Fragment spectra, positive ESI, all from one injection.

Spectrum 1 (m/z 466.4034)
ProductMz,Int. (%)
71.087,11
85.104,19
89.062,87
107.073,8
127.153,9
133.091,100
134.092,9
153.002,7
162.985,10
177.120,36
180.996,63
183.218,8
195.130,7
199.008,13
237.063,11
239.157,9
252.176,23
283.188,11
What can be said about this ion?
Small ions: 71.087 C5H11+. Formula: undetermined. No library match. tR 7.5 min.

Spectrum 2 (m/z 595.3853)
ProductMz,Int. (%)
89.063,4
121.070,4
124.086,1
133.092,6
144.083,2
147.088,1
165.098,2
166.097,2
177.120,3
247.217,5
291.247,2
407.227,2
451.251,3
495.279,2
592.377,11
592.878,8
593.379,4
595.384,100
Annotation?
Tentative composition C31H56NaO9+. This scan alone may not settle the call. tR 7.0 min.

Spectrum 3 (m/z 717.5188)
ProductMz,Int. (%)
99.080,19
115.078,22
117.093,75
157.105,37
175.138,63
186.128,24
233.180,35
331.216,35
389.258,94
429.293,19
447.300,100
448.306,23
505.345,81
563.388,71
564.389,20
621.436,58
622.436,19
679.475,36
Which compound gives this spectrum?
Small ions: 117.093 C6H13O2+. Candidate ion formulas, none certain: C38H74N2O8P+ (91% of fragment height). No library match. tR 9.2 min.

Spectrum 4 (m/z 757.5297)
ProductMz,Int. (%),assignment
117.092,1,C6H13O2+
157.110,1,
175.137,2,
186.127,1,
233.183,1,
313.206,1,
331.217,1,
389.256,1,
390.261,1,
447.301,1,
505.346,1,
506.350,1,
563.385,1,
621.428,1,
679.471,1,
737.518,1,
754.498,1,
757.530,100,C42H75N2NaO6P+ (precursor)
Annotation?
Tentative composition C42H75N2NaO6P+. This ion alone may not settle the call. tR 9.4 min.

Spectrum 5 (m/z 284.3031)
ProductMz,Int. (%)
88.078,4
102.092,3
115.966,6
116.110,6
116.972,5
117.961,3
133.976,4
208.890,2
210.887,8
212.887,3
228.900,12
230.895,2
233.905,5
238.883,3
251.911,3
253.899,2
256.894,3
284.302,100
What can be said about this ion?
Likely inorganic or metal-containing ion. tR 8.5 min.

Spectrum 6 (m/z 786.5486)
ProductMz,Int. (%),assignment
115.075,1,C6H11O2+
117.092,2,C6H13O2+
157.123,1,C9H17O2+
175.135,2,
186.125,1,C11H17NNa+
233.172,1,
244.168,1,
331.217,1,
389.254,1,
447.299,2,
505.343,2,
563.388,2,
621.423,1,
622.428,1,
679.463,1,
680.470,1,
737.528,1,
786.551,100,C44H78NNaO7P+ (precursor)
Best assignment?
A weak lead: PC O-36:6, C44H78NO7P, [M+Na]+. This ion alone may not settle the call. tR 9.6 min.

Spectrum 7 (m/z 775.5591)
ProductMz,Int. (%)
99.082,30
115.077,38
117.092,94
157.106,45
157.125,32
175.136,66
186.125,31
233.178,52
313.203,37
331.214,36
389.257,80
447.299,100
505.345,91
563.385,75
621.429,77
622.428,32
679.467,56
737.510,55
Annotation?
Formula: undetermined. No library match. tR 9.6 min.

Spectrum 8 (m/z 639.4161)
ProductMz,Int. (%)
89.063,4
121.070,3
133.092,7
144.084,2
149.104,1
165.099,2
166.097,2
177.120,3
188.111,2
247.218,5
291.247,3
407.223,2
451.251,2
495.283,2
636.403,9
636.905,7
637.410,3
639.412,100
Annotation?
Tentative composition C33H60NaO10+. This scan alone may not settle the call. tR 7.0 min.

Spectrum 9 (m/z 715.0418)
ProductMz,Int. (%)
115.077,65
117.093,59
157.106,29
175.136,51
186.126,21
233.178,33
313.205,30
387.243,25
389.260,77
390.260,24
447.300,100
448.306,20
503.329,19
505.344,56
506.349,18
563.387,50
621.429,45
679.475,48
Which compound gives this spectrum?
Small ions: 117.093 C6H13O2+. Formula: undetermined. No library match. tR 9.2 min.

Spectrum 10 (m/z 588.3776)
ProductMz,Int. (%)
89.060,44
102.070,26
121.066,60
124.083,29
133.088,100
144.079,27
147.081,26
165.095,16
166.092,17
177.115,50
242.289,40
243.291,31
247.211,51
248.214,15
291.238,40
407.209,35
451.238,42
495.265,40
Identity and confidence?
Small ions: 89.060 C4H9O2+. Often a marker: 89.060 (polyethylene glycol unit); isomers are possible. Formula: undetermined. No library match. tR 6.9 min.

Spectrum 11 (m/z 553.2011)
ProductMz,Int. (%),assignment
105.032,11,
106.045,1,
149.059,98,
150.063,8,
163.074,5,
164.076,1,
193.084,6,C9H14NaO3+
194.087,1,
229.984,1,
233.077,3,
243.095,1,
333.093,19,C15H18NaO7+
334.093,3,
362.124,2,
431.166,16,
432.167,5,
503.126,1,
553.202,100,C28H34NaO10+ (precursor)
Best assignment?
Tentative composition C28H34NaO10+. This scan alone may not settle the call. tR 6.8 min.
Structure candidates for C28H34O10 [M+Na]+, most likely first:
- bis[2-(2-benzoyloxyethoxy)ethyl] hexanedioate, O=C(CCCCC(=O)OCCOCCOC(=O)c1ccccc1)OCCOCCOC(=O)c1ccccc1, p=26%
- none of these, p=74%

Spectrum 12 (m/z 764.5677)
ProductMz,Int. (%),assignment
59.051,19,C3H7O+
79.066,11,
87.045,34,C4H7O2+
99.080,30,C6H11O+
108.087,100,
115.077,53,C6H11O2+
117.092,92,C6H13O2+
137.107,38,
157.124,29,C9H17O2+
166.130,11,
175.137,84,
176.141,11,
233.179,43,
234.181,12,
291.224,16,
349.262,9,
367.276,15,
425.318,8,C25H46O3P+
What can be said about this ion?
Tentative composition C44H79NO7P+. This scan alone may not settle the call. tR 9.6 min.

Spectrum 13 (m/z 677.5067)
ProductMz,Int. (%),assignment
87.045,6,C4H7O2+
99.080,4,C6H11O+
108.087,8,
115.076,4,C6H11O2+
117.092,9,C6H13O2+
137.106,3,
157.124,4,
166.131,3,
175.136,8,
176.139,1,
233.176,2,
337.112,50,
338.116,9,
365.143,100,
366.147,19,
367.153,4,
675.499,1,
677.513,1,C37H70N2NaO7+ (precursor)
What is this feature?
Tentatively CC(C)CCCCCCCCCCCC(=O)OC(CCCCCCCCCCCC(C)C)CC(=O)NCC(=O)NC(CO)C(=O)O or a related isomer (C37H70N2O7, [M+Na]+). This scan alone may not settle the call. tR 9.0 min.
Structure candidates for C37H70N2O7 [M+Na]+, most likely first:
- CC(C)CCCCCCCCCCCC(=O)OC(CCCCCCCCCCCC(C)C)CC(=O)NCC(=O)NC(CO)C(=O)O, p=52%
- none of these, p=48%

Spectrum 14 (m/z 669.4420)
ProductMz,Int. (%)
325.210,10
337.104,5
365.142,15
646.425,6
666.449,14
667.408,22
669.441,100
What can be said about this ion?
Tentative composition C35H67NaO8P+. This ion alone may not settle the call. tR 9.3 min.

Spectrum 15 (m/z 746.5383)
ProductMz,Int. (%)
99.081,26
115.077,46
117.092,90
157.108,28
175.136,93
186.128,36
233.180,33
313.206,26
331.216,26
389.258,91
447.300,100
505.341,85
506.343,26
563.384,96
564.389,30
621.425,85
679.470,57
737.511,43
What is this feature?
Small ions: 115.077 C6H11O2+. Formula: undetermined. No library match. tR 9.4 min.

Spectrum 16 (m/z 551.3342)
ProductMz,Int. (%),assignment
133.091,2,
169.032,1,
337.108,1,
338.121,1,C20H17FNO3+
363.108,1,
393.205,1,C25H29O4+
421.192,1,C25H26FN2O3+
449.264,8,
450.267,2,
451.279,4,
452.284,2,
477.260,11,C29H34FN2O3+
478.260,3,
495.274,5,
496.271,1,
549.314,4,
549.379,2,
551.332,100,C33H44FN2O4+ (precursor)
Best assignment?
Tentative composition C33H44FN2O4+. This scan alone may not settle the call. tR 8.4 min.
Structure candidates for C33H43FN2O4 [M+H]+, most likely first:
- Cc1nc2c(cc(C3CCC(C)(C)CC3)n2C)c(-c2cc(F)c3c(c2C)CCCO3)c1C(OC(C)(C)C)C(=O)O, p=27%
- none of these, p=73%

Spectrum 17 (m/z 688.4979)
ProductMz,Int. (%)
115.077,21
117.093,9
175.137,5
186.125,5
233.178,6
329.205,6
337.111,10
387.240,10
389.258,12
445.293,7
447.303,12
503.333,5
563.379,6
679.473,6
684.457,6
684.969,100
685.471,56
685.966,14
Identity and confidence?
Tentative composition C37H70NO10+. This ion alone may not settle the call. tR 9.1 min.

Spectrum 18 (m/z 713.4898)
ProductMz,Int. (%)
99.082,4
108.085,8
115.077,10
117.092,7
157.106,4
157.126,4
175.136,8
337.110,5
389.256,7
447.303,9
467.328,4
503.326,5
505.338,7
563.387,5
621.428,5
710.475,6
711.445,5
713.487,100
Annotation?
Small ions: 115.077 C6H11O2+, 99.082 C6H11O+. Formula: undetermined. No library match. tR 9.3 min.

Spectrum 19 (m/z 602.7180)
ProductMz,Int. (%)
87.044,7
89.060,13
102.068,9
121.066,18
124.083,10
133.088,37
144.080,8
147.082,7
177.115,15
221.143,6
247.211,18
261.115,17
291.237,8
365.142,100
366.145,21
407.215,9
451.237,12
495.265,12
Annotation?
Small ions: 89.060 C4H9O2+, 87.044 C4H7O2+. Formula: undetermined. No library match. tR 6.9 min.

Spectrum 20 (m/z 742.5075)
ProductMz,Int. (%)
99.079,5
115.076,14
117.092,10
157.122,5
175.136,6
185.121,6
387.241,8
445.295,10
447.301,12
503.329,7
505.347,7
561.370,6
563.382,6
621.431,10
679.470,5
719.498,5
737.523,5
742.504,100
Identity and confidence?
Candidate ion formulas, none certain: C47H68NO6+ (87% of fragment height); C40H73NO9P+ (92% of fragment height). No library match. tR 9.5 min.

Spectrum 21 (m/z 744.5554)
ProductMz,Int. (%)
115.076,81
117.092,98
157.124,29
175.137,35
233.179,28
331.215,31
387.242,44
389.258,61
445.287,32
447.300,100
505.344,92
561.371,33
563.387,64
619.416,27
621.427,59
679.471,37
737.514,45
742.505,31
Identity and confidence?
Tentative composition C41H79NO8P+. This scan alone may not settle the call. tR 9.4 min.

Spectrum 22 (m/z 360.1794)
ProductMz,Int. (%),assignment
95.048,2,
105.032,86,C7H5O+
106.036,7,
160.992,1,
163.074,100,C10H11O2+
164.077,8,
179.001,4,
197.011,6,
215.021,11,
Annotation?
Tentatively Di(propylene glycol) dibenzoate, CC(COCC(C)OC(=O)c1ccccc1)OC(=O)c1ccccc1 (C20H22O5, [M+NH4]+). Likely class: Benzene and substituted derivatives. tR 6.7 min.
Structure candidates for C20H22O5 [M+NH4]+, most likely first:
- Di(propylene glycol) dibenzoate, CC(COCC(C)OC(=O)c1ccccc1)OC(=O)c1ccccc1, p=62%
- 2-(2-benzoyloxypropoxy)propyl benzoate, CC(COC(=O)c1ccccc1)OCC(C)OC(=O)c1ccccc1, p=14%
- 2-(1-benzoyloxypropan-2-yloxy)propyl benzoate, CC(COC(=O)c1ccccc1)OC(C)COC(=O)c1ccccc1, p=6%
- 3-(3-benzoyloxypropoxy)propyl benzoate, O=C(OCCCOCCCOC(=O)c1ccccc1)c1ccccc1, p=4%
- none of these, p=14%

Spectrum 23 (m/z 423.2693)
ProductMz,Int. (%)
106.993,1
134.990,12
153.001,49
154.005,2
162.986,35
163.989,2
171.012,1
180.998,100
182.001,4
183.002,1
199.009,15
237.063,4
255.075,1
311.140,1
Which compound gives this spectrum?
Candidate ion formulas, none certain: C23H39N2O3S+ (90% of fragment height). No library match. tR 7.5 min.

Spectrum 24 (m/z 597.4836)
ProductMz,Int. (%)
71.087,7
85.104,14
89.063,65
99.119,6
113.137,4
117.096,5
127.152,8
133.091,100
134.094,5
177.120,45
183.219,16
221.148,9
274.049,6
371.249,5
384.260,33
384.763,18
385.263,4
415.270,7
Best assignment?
Small ions: 99.119 C7H15+, 71.087 C5H11+. Formula: undetermined. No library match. tR 7.4 min.

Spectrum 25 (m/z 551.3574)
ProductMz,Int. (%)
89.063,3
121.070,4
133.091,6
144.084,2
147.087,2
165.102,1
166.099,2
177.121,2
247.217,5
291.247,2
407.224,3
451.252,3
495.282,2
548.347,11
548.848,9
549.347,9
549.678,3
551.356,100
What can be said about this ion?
Tentative composition C29H52NaO8+. This ion alone may not settle the call. tR 7.0 min.

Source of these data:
Source: Homo sapiens
MS platform: maXis
Preparation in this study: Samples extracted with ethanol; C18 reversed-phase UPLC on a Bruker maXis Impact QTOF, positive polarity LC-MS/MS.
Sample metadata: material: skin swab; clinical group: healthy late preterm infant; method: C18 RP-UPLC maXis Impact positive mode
Keywords: SEED, untargeted metabolomics, skin, fecal, oral
